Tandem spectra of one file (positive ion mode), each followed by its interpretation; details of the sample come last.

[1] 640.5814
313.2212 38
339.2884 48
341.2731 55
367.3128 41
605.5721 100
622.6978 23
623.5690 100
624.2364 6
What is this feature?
Tentative composition C39H78NO5+. Elutes at 56.8 min.

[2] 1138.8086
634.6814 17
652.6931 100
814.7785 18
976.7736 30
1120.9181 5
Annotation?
Tentative composition C60H116NO18+. A better scan would help confirm this. Confidence 0.70. Elutes at 56.9 min.
Annotated peaks: 634.6814: C43H88NO+; 652.6931: C43H90NO2+; 814.7785: C50H104NO6+; 976.7736: C58H106NO10+

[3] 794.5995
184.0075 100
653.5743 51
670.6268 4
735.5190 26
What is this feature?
Tentative composition C46H85NO7P+. A better scan would help confirm this. Elutes at 57.0 min.

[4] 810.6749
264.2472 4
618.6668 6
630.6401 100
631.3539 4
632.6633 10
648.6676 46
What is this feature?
Composition C48H92NO8+; not identified further. A better scan would help confirm this. Elutes at 57.1 min.

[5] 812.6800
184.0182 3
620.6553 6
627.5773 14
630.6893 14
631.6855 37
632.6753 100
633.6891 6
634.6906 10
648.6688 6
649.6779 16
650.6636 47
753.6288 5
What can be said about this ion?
Tentatively the lipid HexCer 42:2;O2 (C48H91NO8, [M+H]+). The selected precursor is its M+2 isotope peak. Confidence 0.52. Elutes at 57.1 min.

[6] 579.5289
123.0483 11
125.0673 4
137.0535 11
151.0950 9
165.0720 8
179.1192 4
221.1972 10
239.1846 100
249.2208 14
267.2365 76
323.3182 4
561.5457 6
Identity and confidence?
Composition C37H71O4+; not identified further. A better scan would help confirm this. Elutes at 57.2 min.

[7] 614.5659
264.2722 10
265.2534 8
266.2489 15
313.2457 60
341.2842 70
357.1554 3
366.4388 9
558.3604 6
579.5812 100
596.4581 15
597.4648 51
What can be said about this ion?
Tentative composition C37H76NO5+. A better scan would help confirm this. Much of the strong signal is not assigned to this ion. Elutes at 57.2 min.

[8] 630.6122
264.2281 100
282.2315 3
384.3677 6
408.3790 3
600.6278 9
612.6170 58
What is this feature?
Tentative composition C42H80NO2+. A better scan would help confirm this. Much of the strong signal is not assigned to this ion. Elutes at 57.3 min.

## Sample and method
Source: Homo sapiens
Instrument: LTQ Orbitrap Velos
Preparation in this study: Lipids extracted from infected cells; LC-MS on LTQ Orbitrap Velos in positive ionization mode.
Strain: 2B4
Material: cells
Dose: MOI 5
Treatment: icSARS-CoV delta ORF6 mutant infection
Method: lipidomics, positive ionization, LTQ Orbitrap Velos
Time: 48 h post-infection
Project: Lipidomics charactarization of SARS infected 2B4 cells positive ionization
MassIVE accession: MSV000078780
